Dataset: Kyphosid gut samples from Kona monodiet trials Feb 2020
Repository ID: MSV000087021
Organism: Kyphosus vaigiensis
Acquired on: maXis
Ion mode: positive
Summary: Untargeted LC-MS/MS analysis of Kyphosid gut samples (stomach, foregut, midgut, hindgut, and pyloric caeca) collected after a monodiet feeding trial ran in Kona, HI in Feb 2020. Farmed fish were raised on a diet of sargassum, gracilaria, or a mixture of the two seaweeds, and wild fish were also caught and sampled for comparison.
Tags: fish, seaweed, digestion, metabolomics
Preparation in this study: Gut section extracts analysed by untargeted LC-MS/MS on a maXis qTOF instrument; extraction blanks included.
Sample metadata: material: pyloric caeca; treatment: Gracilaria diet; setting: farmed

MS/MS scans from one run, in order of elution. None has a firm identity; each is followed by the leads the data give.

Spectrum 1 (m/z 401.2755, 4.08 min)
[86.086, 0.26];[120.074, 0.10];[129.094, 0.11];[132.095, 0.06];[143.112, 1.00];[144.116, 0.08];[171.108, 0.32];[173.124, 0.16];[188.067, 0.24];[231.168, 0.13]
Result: Ion formula probably C19H37N4O5+. A better scan would help confirm this. Some main peaks are unassigned, so the spectrum may be mixed.

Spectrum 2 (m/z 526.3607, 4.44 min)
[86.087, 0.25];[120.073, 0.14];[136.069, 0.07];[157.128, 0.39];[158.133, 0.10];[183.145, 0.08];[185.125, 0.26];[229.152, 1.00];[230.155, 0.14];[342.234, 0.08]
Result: Ion formula probably C26H48N5O6+.

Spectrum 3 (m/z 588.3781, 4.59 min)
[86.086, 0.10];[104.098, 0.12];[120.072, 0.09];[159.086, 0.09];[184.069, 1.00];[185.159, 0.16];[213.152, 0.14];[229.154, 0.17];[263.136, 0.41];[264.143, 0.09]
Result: Ion formula probably C31H50N5O6+. A better scan would help confirm this. Estimated probability 0.73.
Peaks: 213.152: C15H19N+• | 263.136: C9H19N4O5+

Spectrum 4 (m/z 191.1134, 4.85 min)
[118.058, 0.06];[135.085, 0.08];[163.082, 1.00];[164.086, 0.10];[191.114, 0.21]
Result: Neutral losses: C2H4 to 163.082. Ranked ion formulas (unconfirmed): C6H15N4O3+ 0.10.

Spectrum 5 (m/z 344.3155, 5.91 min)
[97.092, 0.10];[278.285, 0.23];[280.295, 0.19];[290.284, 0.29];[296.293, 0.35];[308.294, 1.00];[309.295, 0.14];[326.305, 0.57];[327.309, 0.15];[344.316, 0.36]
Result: Ion formula probably C20H42NO3+. The call may need more than this one scan. Estimated probability 0.61.
Peaks: 278.285: C19H36N+ | 290.284: C20H36N+ | 308.294: C20H38NO+ | 326.305: C20H40NO2+ | 344.316: C20H42NO3+ precursor

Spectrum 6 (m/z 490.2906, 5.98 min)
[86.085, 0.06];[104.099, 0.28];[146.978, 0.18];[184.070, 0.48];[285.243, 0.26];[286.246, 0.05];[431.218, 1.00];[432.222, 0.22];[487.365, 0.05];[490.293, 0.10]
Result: Tentatively the lipid LPC 14:0 (C22H46NO7P, [M+Na]+). Estimated probability 0.59.
Peaks: 285.243: C17H33O3+ | 431.218: C19H37NaO7P+ | 490.293: C22H46NNaO7P+ precursor

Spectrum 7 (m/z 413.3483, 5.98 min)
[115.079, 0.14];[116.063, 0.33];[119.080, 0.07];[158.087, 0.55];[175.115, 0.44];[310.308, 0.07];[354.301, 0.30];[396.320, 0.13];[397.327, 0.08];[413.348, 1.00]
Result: Composition C22H45N4O3+; not identified further.

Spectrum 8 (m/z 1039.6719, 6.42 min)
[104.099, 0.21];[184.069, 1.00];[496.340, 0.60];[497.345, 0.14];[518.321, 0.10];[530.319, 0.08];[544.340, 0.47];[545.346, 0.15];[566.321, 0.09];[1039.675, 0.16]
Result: Probably LPC 18:2, C26H50NO7P, as [2M+H]+. Another ion of the same compound would help confirm this. Estimated probability 0.71.

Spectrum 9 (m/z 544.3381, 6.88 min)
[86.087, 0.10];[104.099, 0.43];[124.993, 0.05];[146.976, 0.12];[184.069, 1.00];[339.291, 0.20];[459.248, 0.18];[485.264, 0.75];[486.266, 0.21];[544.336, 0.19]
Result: Composition C26H52NNaO7P+; not identified further. Another ion of the same compound would help confirm this.

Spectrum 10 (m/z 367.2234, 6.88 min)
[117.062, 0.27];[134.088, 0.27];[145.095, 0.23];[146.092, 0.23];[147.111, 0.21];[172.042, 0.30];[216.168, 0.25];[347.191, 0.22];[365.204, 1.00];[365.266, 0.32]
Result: Ion formula probably C22H32NaO3+. A better scan would help confirm this. Some main peaks are unassigned, so the spectrum may be mixed.

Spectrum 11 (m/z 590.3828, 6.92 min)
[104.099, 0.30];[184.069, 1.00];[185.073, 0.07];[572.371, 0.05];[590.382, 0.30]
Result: Ion formula probably C30H57NO8P+.

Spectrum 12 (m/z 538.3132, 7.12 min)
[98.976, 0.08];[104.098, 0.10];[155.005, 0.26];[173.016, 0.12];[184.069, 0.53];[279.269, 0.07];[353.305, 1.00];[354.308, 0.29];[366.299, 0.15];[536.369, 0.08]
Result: Likely formula C25H48NO9P ([M+H]+, ion C25H49NO9P+). Likely class: Glycerophospholipids. Estimated probability 0.91.
Peaks: 279.269: C19H35O+ | 353.305: C22H41O3+ | 366.299: C22H40NO3+

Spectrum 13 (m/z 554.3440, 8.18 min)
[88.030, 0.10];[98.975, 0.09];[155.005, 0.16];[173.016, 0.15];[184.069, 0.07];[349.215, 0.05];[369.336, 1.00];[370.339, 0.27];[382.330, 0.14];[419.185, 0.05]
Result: Probably LPS 20:0, C26H52NO9P, as [M+H]+. Estimated probability 0.75.
Peaks: 349.215: C17H34O5P+ | 369.336: C23H45O3+ | 382.330: C23H44NO3+

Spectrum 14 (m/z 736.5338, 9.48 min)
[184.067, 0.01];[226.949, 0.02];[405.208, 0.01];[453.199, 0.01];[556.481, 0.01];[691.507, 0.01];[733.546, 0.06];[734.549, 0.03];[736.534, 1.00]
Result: Composition C40H75NNaO9+; not identified further. Another ion of the same compound would help confirm this.

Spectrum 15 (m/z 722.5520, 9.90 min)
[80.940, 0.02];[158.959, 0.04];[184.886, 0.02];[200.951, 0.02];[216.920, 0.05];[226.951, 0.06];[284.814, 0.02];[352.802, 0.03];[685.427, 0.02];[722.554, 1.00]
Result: Ion formula probably C40H77NNaO8+. Another ion of the same compound would help confirm this.
